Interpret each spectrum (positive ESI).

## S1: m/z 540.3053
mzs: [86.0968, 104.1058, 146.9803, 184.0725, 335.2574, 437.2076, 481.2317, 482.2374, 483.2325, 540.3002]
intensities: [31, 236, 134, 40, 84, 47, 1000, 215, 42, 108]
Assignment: Ion C26H48NNaO7P+, likely [M+Na]+ of C26H48NO7P; structure open. Class: Glycerophospholipids. RT = 391 s.
Peak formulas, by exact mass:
540.3002: precursor
481.2317: C23H39NaO7P+ loss of C3H9N
335.2574: C21H35O3+
146.9803: C2H5NaO4P+
104.1058: C5H14NO+

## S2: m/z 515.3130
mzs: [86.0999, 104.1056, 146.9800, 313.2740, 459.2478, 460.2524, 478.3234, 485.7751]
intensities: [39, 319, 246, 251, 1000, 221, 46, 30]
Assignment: Losses from the precursor: C4H8 to 459.2478. Small ions: 104.1056 C5H14NO+. RT = 423 s

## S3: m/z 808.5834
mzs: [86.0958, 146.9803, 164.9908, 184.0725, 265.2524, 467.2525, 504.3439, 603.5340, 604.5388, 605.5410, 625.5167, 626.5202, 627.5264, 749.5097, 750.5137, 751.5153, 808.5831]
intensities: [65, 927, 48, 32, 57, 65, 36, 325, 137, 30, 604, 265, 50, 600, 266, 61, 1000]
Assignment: Ion C44H84NNaO8P+, likely [M+Na]+ of C44H84NO8P; structure open. Class: Glycerophospholipids. RT = 534 s.
Peak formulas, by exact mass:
808.5831: precursor
749.5097: C41H75NaO8P+ loss of C3H9N
467.2525: C23H41NaO6P+
265.2524: C18H33O+
164.9908: C2H7NaO5P+
146.9803: C2H5NaO4P+
86.0958: C5H12N+

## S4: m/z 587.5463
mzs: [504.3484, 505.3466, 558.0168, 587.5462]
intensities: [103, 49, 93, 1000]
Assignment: Ion formula C36H72N2NaO2+; adduct and structure open. Another ion of the same compound would help confirm this. RT = 563 s

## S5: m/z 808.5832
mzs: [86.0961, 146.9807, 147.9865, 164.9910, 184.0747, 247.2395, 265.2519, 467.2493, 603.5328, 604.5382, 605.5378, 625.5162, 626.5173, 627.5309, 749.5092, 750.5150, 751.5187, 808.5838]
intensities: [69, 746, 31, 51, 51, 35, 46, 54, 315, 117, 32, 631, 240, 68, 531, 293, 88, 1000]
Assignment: Ion C44H84NNaO8P+, likely [M+Na]+ of C44H84NO8P; structure open. Class: Glycerophospholipids. RT = 601 s.
Peak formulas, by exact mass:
808.5838: precursor
750.5150: C41H76NaO8P+•
749.5092: C41H75NaO8P+ loss of C3H9N
603.5328: C39H71O4+
467.2493: C23H41NaO6P+
265.2519: C18H33O+
184.0747: C12H10NO+
164.9910: C2H7NaO5P+
146.9807: C2H5NaO4P+
86.0961: C5H12N+

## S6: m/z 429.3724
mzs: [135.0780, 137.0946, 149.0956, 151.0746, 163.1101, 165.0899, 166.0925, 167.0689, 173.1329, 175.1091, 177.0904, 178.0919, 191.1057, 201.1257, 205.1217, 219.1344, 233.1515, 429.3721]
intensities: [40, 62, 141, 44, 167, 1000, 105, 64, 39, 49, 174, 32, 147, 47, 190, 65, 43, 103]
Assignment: Ion C29H49O2+, likely [M+H]+ of C29H48O2; structure open. RT = 641 s.
Peak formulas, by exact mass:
429.3721: precursor
233.1515: C15H21O2+
205.1217: C13H17O2+
201.1257: C14H17O+
191.1057: C12H15O2+
177.0904: C11H13O2+
165.0899: C10H13O2+
163.1101: C11H15O+
151.0746: C9H11O2+
149.0956: C10H13O+
137.0946: C9H13O+
Candidates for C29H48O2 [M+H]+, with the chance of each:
C=C(C)CCCC(C)CCCC(C)CCCC1(C)CCc2c(C)c(O)c(C)c(C)c2O1 30%
C=C(C)C(CCC(C)CCCC(C)C)CCC1(C)CCc2c(C)c(O)c(C)c(C)c2O1 3%
other 67%

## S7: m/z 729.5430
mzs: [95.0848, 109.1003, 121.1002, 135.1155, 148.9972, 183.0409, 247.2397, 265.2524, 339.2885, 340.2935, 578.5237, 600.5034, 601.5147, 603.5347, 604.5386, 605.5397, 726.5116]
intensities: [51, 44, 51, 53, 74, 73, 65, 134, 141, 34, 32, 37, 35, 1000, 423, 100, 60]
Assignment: Ion C41H78O8P+, likely [M+H]+ of C41H77O8P; structure open. Class: Glycerophospholipids. RT = 666 s.
Peak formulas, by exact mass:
603.5347: C39H71O4+
339.2885: C21H39O3+
265.2524: C18H33O+
247.2397: C18H31+
183.0409: C5H12O5P+
135.1155: C10H15+
121.1002: C9H13+
109.1003: C8H13+
95.0848: C7H11+
Candidates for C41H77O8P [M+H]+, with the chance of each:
CCCCCCCCC=CCCCCCCCC(=O)OCC(COP(=O)(O)OCC)OC(=O)CCCCCCCC=CCCCCCCCC 30%
CCCCCCCCC=CCCCCCCCC(=O)OCC(COP(=O)(OC)OC)OC(=O)CCCCCCCC=CCCCCCCCC 7%
CCCCCCCC=CCCCCCCCC(=O)OCC(COP(=O)(O)OCC)OC(=O)CCCCCCCC=CCCCCCCCCC 5%
other 58%

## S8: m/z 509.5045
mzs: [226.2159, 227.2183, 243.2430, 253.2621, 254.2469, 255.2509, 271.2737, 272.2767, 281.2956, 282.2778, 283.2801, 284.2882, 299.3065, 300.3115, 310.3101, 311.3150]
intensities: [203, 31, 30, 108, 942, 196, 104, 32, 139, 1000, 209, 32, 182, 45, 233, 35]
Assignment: [M+H]+ of C32H64N2O2; a weak lead is N-[2-(tetradecanoylamino)ethyl]hexadecanamide, CCCCCCCCCCCCCCCC(=O)NCCNC(=O)CCCCCCCCCCCCC or something close to it. RT = 671 s.
Peak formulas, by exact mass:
310.3101: C20H40NO+
282.2778: C18H36NO+
271.2737: C16H35N2O+
254.2469: C16H32NO+
253.2621: C16H33N2+
226.2159: C14H28NO+
Candidates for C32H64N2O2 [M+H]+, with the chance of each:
N-[2-(tetradecanoylamino)ethyl]hexadecanamide, CCCCCCCCCCCCCCCC(=O)NCCNC(=O)CCCCCCCCCCCCC 50%
other 50%

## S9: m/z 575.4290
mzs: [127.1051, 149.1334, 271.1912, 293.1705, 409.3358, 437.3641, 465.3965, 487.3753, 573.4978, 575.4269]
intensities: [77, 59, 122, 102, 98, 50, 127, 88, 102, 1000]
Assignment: Ion formula C33H60NaO6+; adduct and structure open. This scan alone may not settle the call. RT = 679 s

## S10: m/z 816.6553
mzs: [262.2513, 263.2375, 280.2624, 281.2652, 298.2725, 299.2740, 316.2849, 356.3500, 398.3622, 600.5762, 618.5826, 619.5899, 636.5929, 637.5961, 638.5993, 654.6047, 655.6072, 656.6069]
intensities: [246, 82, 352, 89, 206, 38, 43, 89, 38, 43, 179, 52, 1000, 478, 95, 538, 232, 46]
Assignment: A weak lead: HexCer 40:1;O4, C46H89NO10, [M+H]+. RT = 681 s.
Peak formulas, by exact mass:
636.5929: C40H78NO4+
356.3500: C22H46NO2+
298.2725: C18H36NO2+
280.2624: C18H34NO+
262.2513: C18H32N+

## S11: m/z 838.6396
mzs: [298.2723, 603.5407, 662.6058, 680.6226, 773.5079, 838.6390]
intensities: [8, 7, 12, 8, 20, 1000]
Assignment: Ion formula C46H89NNaO10+; adduct and structure open. Another ion of the same compound would help confirm this. RT = 681 s.
Peak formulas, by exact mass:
838.6390: precursor
680.6226: C44H83NNaO2+
298.2723: C18H36NO2+

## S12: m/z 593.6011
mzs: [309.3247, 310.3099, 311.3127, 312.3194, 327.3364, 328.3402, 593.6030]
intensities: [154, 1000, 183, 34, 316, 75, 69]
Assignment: Likely CCCCCCCCCCCCCCCCCC(=O)NCCNC(=O)CCCCCCCCCCCCCCCCC or a close isomer (C38H76N2O2, [M+H]+). Class: Fatty Acyls. RT = 715 s.
Peak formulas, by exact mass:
327.3364: C20H43N2O+
310.3099: C20H40NO+
309.3247: C20H41N2+
Candidates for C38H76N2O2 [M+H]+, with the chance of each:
CCCCCCCCCCCCCCCCCC(=O)NCCNC(=O)CCCCCCCCCCCCCCCCC 75%
other 25%

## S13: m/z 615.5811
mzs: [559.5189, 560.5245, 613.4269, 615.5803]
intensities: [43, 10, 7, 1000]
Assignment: Ion formula C38H76N2NaO2+; adduct and structure open. Another ion of the same compound would help confirm this. RT = 718 s

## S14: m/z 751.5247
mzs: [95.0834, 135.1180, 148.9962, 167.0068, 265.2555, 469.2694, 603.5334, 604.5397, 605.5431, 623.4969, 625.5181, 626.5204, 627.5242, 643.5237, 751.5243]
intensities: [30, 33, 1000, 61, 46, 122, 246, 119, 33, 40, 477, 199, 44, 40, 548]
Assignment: Ion C41H77NaO8P+, likely [M+Na]+ of C41H77O8P; structure open. Class: Glycerophospholipids. RT = 759 s.
Peak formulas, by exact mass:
751.5243: precursor
603.5334: C39H71O4+
469.2694: C25H42O6P+
167.0068: C2H9NaO5P+
148.9962: C2H7NaO4P+
Candidates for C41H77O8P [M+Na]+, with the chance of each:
CCCCCCCCC=CCCCCCCCC(=O)OCC(COP(=O)(O)OCC)OC(=O)CCCCCCCC=CCCCCCCCC 30%
CCCCCCCCC=CCCCCCCCC(=O)OCC(COP(=O)(OC)OC)OC(=O)CCCCCCCC=CCCCCCCCC 7%
other 63%

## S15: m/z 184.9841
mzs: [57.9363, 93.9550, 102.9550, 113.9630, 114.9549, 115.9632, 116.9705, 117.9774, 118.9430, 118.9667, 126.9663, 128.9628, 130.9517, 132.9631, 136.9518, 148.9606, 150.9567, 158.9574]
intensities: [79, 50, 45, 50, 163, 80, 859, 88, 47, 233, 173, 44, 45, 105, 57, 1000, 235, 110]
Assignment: Likely inorganic or metal-containing ion. RT = 794 s

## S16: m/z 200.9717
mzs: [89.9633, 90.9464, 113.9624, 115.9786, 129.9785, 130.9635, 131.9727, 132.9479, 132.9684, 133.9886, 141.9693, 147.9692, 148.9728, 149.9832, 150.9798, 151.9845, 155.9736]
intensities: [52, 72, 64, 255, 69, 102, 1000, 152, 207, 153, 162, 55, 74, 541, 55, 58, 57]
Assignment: Likely inorganic or metal-containing ion. RT = 803 s

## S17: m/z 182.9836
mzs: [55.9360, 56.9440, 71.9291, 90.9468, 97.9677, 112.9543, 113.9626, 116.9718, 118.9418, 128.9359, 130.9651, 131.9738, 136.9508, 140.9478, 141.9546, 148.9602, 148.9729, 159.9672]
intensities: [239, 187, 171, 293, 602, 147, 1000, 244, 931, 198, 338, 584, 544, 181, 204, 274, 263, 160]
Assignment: Likely inorganic or metal-containing ion. RT = 804 s

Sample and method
Source given for the study: food metagenome
MS platform: maXis
Material: Extra fig jam from Puglia
Extract: ethanol-water (19:1)
Method: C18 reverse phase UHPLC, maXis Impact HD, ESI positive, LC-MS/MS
Food source: plant
Title: GFOP - Food - Italy - Italy plate1
Keywords: food, Italy
